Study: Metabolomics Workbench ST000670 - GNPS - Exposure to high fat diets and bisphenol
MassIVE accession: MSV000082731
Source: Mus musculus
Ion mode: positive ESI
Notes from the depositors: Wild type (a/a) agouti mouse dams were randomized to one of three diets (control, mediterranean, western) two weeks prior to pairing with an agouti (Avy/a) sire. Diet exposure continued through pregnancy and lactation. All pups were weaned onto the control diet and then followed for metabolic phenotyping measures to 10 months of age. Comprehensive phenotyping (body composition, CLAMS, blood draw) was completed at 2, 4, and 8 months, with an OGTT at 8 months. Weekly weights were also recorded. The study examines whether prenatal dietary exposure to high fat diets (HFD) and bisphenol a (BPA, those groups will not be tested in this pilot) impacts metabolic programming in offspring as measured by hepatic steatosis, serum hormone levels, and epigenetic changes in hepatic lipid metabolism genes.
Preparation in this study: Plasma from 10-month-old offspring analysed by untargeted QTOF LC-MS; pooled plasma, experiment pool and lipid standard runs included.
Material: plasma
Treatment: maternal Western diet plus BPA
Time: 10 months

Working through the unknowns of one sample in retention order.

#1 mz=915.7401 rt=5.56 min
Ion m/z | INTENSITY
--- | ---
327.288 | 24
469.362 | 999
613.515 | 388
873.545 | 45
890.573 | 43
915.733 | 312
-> Tentative composition C58H100NaO6+. A better scan would help confirm this. Estimated probability 0.71.
Peak assignments: 469.362 = C29H50NaO3+ | 915.733 = precursor

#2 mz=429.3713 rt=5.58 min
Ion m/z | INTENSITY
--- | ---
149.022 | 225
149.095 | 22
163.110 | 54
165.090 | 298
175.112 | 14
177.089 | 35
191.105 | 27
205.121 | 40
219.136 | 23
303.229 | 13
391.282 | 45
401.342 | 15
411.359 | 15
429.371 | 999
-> Tentative composition C29H49O2+. A better scan would help confirm this. Estimated probability 0.89.
Structure candidates, most likely first: Cc1c(C)c2c(c(C)c1O)CCC(C)(C=CCC(C)CCCC(C)CCCC(C)C)O2 as [M+H]+: 0.20 | 13-hydroxy-alpha-tocopherol, Cc1c(C)c2c(c(C)c1O)CCC(C)(CCCC(C)CCCC(C)CCCC(C)CO)O2 as [M+H-H2O]+: 0.04 | C=C(C)C(CCC(C)CCCC(C)C)CCC1(C)CCc2c(C)c(O)c(C)c(C)c2O1 as [M+H]+: 0.03 | Cc1c(C)c2c(c(C)c1O)CCC(C)(CCCC(C)CCCC(C)CCCC(C)(C)O)O2 as [M+H-H2O]+: 0.03 | not listed: 0.70
Peak assignments: 149.095 = C10H13O+ | 163.110 = C11H15O+ | 165.090 = C10H13O2+ | 175.112 = C12H15O+ | 191.105 = C12H15O2+ | 205.121 = C13H17O2+ | 219.136 = C14H19O2+ | 303.229 = C20H31O2+ | 401.342 = C27H45O2+ loss of C2H4 | 411.359 = C29H47O+ loss of H2O | 429.371 = precursor

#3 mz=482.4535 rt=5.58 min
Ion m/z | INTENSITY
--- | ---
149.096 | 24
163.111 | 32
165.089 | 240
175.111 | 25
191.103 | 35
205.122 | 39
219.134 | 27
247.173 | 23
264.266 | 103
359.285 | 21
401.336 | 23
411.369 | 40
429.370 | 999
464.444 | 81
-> Ion formula C30H60NO3+; adduct and structure open. Some main peaks are unassigned, so the spectrum may be mixed.

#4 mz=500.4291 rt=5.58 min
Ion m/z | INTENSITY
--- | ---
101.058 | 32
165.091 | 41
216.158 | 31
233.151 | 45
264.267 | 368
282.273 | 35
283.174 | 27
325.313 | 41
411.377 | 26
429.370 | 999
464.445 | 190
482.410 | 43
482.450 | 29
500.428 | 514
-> Tentative formulas, best first: C29H58NO5+, score 0.57. Under C29H58NO5+: main product ions: 429.370 C29H49O2+, 264.267 C18H34N+, 165.091 C10H13O2+.

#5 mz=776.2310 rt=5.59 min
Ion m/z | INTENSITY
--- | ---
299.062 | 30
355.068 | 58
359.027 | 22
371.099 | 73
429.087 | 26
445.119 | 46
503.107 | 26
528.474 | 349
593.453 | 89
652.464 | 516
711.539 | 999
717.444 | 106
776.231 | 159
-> Likely siloxane background ion. A better scan would help confirm this. Estimated probability 0.93.

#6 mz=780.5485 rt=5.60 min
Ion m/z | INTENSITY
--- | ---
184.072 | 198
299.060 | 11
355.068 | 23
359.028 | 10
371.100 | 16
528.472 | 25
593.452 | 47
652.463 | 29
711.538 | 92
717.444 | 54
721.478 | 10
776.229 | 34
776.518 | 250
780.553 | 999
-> Tentative composition C44H79NO8P+.

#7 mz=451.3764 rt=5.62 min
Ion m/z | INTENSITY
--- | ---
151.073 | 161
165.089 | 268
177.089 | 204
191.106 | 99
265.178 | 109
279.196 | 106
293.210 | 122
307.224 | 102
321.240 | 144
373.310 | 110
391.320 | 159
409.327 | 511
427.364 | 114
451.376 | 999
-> Mass differences fit C3H6 to 409.327.

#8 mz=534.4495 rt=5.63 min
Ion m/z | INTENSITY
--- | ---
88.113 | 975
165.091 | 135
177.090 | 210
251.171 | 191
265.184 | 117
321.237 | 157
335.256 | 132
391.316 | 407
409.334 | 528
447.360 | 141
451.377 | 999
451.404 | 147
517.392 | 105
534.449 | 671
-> Tentative composition C33H60NO4+. A better scan would help confirm this. Estimated probability 0.52.
Peak assignments: 88.113 = C5H14N+ | 165.091 = C10H13O2+ | 177.090 = C11H13O2+ | 335.256 = C21H35O3+ | 451.377 = C28H51O4+ loss of C5H9N | 534.449 = precursor

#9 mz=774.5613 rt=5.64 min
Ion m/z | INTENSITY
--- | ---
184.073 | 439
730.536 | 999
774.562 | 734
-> Tentatively the lipid PC 34:2;O (C42H80NO9P, [M+H]+). Estimated probability 0.61.
Peak assignments: 184.073 = C5H15NO4P+ | 730.536 = C40H77NO8P+ loss of C2H4O | 774.562 = precursor

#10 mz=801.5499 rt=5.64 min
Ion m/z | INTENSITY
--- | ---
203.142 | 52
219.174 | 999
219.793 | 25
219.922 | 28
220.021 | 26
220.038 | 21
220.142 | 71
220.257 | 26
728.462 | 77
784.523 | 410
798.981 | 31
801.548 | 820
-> [M+NH4]+ of C48H69N3O6; best candidate, uncertain: Irganox 3114, CC(C)(C)c1cc(Cn2c(=O)n(Cc3cc(C(C)(C)C)c(O)c(C(C)(C)C)c3)c(=O)n(Cc3cc(C(C)(C)C)c(O)c(C(C)(C)C)c3)c2=O)cc(C(C)(C)C)c1O. Estimated probability 0.66.
Structure candidates for C48H69N3O6 [M+NH4]+, most likely first: Irganox 3114, CC(C)(C)c1cc(Cn2c(=O)n(Cc3cc(C(C)(C)C)c(O)c(C(C)(C)C)c3)c(=O)n(Cc3cc(C(C)(C)C)c(O)c(C(C)(C)C)c3)c2=O)cc(C(C)(C)C)c1O: 0.66 | not listed: 0.34
Peak assignments: 203.142 = C14H19O+ | 219.174 = C15H23O+ | 728.462 = C44H62N3O6+ loss of C4H11N | 784.523 = C48H70N3O6+ loss of NH3 | 801.548 = precursor

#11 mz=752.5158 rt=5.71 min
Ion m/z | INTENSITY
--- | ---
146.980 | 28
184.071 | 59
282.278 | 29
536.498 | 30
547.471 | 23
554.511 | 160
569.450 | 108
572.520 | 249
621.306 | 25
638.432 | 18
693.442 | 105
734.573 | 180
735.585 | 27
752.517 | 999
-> Likely the lipid PC 32:2 (C40H76NO8P, [M+Na]+). Estimated probability 0.75.
Peak assignments: 146.980 = C2H5NaO4P+ | 282.278 = C18H36NO+ | 536.498 = C32H67NNaO3+ | 554.511 = C34H68NO4+ | 572.520 = C34H70NO5+ | 693.442 = C37H67NaO8P+ loss of C3H9N | 752.517 = precursor

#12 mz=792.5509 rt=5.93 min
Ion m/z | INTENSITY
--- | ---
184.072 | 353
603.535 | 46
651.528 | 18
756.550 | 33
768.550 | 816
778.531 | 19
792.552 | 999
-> Tentative composition C45H79NO8P+. A better scan would help confirm this.

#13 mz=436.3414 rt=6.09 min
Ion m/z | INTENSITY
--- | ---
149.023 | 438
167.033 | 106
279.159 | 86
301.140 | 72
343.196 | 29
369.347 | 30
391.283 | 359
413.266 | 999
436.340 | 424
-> Ion formula C26H46NO4+; adduct and structure open. A better scan would help confirm this.

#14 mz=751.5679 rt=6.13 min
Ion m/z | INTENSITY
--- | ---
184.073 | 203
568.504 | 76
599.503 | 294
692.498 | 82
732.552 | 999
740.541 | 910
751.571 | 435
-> C41H81N2NaO6P+; most likely C41H81N2O6P as [M+Na]+. No structure assigned. A better scan would help confirm this. Estimated probability 0.79.
Peak assignments: 692.498 = C38H72NNaO6P+ loss of C3H9N | 751.571 = precursor

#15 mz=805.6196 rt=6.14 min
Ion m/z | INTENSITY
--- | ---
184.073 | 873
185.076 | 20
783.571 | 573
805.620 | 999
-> C47H86N2O6P+; most likely C47H85N2O6P as [M+H]+. No structure assigned. Estimated probability 0.88.
Peak assignments: 184.073 = C5H15NO4P+ | 805.620 = precursor

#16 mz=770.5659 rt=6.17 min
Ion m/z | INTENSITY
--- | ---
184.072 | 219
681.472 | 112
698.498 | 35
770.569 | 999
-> Tentative composition C43H81NO8P+.
Peak assignments: 184.072 = C5H15NO4P+ | 681.472 = C38H68NO7P+• | 698.498 = C43H71O5P+• | 770.569 = precursor

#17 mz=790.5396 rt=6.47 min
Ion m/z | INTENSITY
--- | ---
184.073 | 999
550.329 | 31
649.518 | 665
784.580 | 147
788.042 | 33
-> Tentative composition C45H77NO8P+. Estimated probability 0.83.
Peak assignments: 184.073 = C5H15NO4P+ | 649.518 = C43H69O4+

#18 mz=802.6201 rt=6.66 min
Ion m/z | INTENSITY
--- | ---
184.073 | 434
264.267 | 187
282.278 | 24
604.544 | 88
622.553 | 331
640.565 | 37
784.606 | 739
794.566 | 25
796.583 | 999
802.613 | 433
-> Mass differences fit H2O to 784.606, C6H12O6 to 622.553.

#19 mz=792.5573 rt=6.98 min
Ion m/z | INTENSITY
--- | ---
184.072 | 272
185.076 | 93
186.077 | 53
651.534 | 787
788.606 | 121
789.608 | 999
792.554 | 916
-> Tentative composition C45H79NO8P+. A better scan would help confirm this.

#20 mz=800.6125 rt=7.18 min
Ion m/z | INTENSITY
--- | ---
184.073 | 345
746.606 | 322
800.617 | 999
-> C45H87NO8P+; most likely C45H86NO8P as [M+H]+. No structure assigned. Estimated probability 0.82.
Peak assignments: 184.073 = C5H15NO4P+ | 746.606 = C42H85NO7P+ loss of C3H2O | 800.617 = precursor

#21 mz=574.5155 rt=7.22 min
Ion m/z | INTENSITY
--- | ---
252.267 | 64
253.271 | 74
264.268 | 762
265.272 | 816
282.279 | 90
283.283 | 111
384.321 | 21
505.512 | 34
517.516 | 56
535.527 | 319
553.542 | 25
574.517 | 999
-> Ion formula C35H69NNaO3+; adduct and structure open. Estimated probability 0.97.
Peak assignments: 252.267 = C17H34N+ | 264.268 = C18H34N+ | 282.279 = C18H36NO+ | 574.517 = precursor

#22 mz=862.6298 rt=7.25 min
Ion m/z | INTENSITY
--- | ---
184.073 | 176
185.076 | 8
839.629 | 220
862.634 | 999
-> Tentative composition C50H89NO8P+.

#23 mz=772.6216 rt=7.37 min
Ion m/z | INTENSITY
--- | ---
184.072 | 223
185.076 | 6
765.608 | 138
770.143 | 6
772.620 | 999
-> C44H87NO7P+; most likely C44H86NO7P as [M+H]+. No structure assigned. Estimated probability 0.91.
Peak assignments: 184.072 = C5H15NO4P+ | 772.620 = precursor

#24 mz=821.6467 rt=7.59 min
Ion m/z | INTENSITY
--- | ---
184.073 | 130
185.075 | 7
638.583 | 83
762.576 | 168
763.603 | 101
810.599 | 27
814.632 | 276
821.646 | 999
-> Tentative composition C46H91N2NaO6P+. Another ion of the same compound would help confirm this. Estimated probability 0.78.
Peak assignments: 762.576 = C43H82NNaO6P+ loss of C3H9N | 763.603 = C43H85N2NaO5P+ loss of C3H6O | 821.646 = precursor

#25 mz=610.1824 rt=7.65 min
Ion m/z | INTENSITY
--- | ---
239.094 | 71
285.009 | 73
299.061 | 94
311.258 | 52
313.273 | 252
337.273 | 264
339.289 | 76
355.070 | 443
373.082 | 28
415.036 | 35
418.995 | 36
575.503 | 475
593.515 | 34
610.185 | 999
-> Likely siloxane background ion. Estimated probability 0.95.

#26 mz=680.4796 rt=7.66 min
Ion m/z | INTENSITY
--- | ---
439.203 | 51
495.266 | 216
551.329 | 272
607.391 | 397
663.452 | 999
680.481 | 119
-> [M+NH4]+ of C42H63O4P, probably Tris(2,4-di-tert-butylphenyl)phosphate, CC(C)(C)c1ccc(OP(=O)(Oc2ccc(C(C)(C)C)cc2C(C)(C)C)Oc2ccc(C(C)(C)C)cc2C(C)(C)C)c(C(C)(C)C)c1. Likely class: Organic phosphoric acids and derivatives. Estimated probability 0.73.
Structure candidates for C42H63O4P [M+NH4]+, most likely first: Tris(2,4-di-tert-butylphenyl)phosphate, CC(C)(C)c1ccc(OP(=O)(Oc2ccc(C(C)(C)C)cc2C(C)(C)C)Oc2ccc(C(C)(C)C)cc2C(C)(C)C)c(C(C)(C)C)c1: 0.73 | tris(3,5-ditert-butylphenyl) phosphate, CC(C)(C)c1cc(OP(=O)(Oc2cc(C(C)(C)C)cc(C(C)(C)C)c2)Oc2cc(C(C)(C)C)cc(C(C)(C)C)c2)cc(C(C)(C)C)c1: 0.04 | not listed: 0.23
Peak assignments: 439.203 = C26H32O4P+ | 495.266 = C30H40O4P+ | 551.329 = C34H48O4P+ | 607.391 = C38H56O4P+ loss of C4H11N | 663.452 = C42H64O4P+ loss of NH3 | 680.481 = precursor

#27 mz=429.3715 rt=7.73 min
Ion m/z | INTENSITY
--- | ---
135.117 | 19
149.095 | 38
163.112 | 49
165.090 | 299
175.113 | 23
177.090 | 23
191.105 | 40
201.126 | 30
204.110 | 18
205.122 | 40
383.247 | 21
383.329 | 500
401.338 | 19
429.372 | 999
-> Ion formula C29H49O2+; adduct and structure open. A better scan would help confirm this. Estimated probability 0.96.
Structure candidates for C29H48O2 [M+H]+, most likely first: Cc1c(C)c2c(c(C)c1O)CCC(C)(C=CCC(C)CCCC(C)CCCC(C)C)O2: 0.23 | not listed: 0.77
Peak assignments: 149.095 = C10H13O+ | 163.112 = C11H15O+ | 165.090 = C10H13O2+ | 177.090 = C11H13O2+ | 191.105 = C12H15O2+ | 201.126 = C14H17O+ | 205.122 = C13H17O2+ | 383.329 = C27H43O+ loss of C2H6O | 429.372 = precursor

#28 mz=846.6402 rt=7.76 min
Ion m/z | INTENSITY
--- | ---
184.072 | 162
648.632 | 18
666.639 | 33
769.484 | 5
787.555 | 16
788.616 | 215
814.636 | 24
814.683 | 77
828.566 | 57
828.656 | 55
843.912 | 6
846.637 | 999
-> Tentative composition C48H90NNaO7P+. A better scan would help confirm this.

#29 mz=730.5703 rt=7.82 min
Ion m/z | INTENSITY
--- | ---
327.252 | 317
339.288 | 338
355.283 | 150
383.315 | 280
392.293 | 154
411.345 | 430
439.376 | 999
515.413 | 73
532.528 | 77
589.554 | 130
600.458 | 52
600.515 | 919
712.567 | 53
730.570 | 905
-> Tentative composition C41H81NO7P+. A better scan would help confirm this. Estimated probability 0.68.
Peak assignments: 327.252 = C19H35O4+ | 339.288 = C21H39O3+ | 355.283 = C21H39O4+ | 383.315 = C23H43O4+ | 411.345 = C25H47O4+ | 439.376 = C27H51O4+ | 589.554 = C39H73O3+ | 730.570 = precursor
